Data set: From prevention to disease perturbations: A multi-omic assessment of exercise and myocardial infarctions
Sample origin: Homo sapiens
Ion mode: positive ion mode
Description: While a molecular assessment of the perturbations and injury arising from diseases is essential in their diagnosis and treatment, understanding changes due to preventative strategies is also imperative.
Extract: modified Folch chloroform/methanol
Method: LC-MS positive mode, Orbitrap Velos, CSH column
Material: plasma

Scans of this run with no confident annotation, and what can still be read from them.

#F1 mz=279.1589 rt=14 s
95.0850/0.02;
130.8418/0.02;
130.8563/0.02;
145.0760/0.02;
149.0232/1.00 (C8H5O3+ (loss of C8H18O));
149.8997/0.02;
180.8944/0.03;
199.8570/0.02;
201.0458/0.02;
229.9234/0.10;
239.9193/0.13;
267.3128/0.02
Result: C16H23O4+; most likely C16H22O4 as [M+H]+. No structure assigned. A better scan would help confirm this.
Chance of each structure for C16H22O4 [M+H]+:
- Dibutyl phthalate, CCCCOC(=O)c1ccccc1C(=O)OCCCC, p=30%
- MEHP, CCCCC(CC)COC(=O)c1ccccc1C(=O)O, p=9%
- Diisobutyl phthalate, CC(C)COC(=O)c1ccccc1C(=O)OCC(C)C, p=8%
- Octyl hydrogen phthalate, CCCCCCCCOC(=O)c1ccccc1C(=O)O, p=5%
- other, p=48%

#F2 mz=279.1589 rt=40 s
92.0565/0.02;
93.0696/0.02;
100.0457/0.02;
149.0232/1.00 (C8H5O3+ (loss of C8H18O));
156.9500/0.02;
179.0333/0.02;
218.9361/0.02;
220.9713/0.03;
229.9243/0.09;
235.1221/0.01;
239.9201/0.08;
248.9021/0.02;
249.9031/0.03
Result: C16H23O4+; most likely C16H22O4 as [M+H]+. No structure assigned.
Chance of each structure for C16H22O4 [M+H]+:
- Dibutyl phthalate, CCCCOC(=O)c1ccccc1C(=O)OCCCC, p=30%
- Diisobutyl phthalate, CC(C)COC(=O)c1ccccc1C(=O)OCC(C)C, p=8%
- MEHP, CCCCC(CC)COC(=O)c1ccccc1C(=O)O, p=5%
- Octyl hydrogen phthalate, CCCCCCCCOC(=O)c1ccccc1C(=O)O, p=5%
- other, p=52%

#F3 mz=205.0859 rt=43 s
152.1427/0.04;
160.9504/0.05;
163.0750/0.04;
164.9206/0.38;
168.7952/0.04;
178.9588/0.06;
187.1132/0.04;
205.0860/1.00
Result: Best ion formula, uncertain: C12H13O3+. A better scan would help confirm this.

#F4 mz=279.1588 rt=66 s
113.0749/0.02;
123.0804/0.01;
149.0233/1.00 (C8H5O3+ (loss of C8H18O));
151.1088/0.01;
173.8400/0.01;
220.9703/0.02;
229.9237/0.07;
239.9207/0.06;
255.0986/0.01;
260.8619/0.02;
261.2208/0.02
Result: C16H23O4+; most likely C16H22O4 as [M+H]+. No structure assigned.
Chance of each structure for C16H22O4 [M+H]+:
- Dibutyl phthalate, CCCCOC(=O)c1ccccc1C(=O)OCCCC, p=30%
- Diisobutyl phthalate, CC(C)COC(=O)c1ccccc1C(=O)OCC(C)C, p=8%
- MEHP, CCCCC(CC)COC(=O)c1ccccc1C(=O)O, p=5%
- Octyl hydrogen phthalate, CCCCCCCCOC(=O)c1ccccc1C(=O)O, p=5%
- other, p=52%

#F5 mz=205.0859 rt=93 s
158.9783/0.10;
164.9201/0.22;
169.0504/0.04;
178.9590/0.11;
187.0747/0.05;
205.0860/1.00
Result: Best ion formula, uncertain: C12H13O3+. A better scan would help confirm this.

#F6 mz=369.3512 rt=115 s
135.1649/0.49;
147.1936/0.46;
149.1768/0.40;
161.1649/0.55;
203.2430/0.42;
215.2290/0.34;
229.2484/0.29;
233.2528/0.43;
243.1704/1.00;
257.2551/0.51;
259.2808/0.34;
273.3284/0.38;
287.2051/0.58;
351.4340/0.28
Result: The ion is C27H45+. A better scan would help confirm this. Some main peaks are unassigned, so the spectrum may be mixed.

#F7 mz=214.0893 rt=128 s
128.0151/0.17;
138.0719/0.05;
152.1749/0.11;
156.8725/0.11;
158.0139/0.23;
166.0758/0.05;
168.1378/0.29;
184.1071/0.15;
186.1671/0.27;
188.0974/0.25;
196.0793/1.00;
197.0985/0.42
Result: Best ion formula, uncertain: C10H16NO2S+. Some main peaks are unassigned, so the spectrum may be mixed.

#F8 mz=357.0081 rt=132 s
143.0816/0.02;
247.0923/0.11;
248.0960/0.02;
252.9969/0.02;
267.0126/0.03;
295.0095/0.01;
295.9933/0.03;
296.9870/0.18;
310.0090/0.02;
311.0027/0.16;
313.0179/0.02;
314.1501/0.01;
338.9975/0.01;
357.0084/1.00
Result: Mass differences fit CH2O2 to 311.0027, C2H4O2 to 296.9870. By mass alone: 143.0816 C6H11N2O2+. No confident formula. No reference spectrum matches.
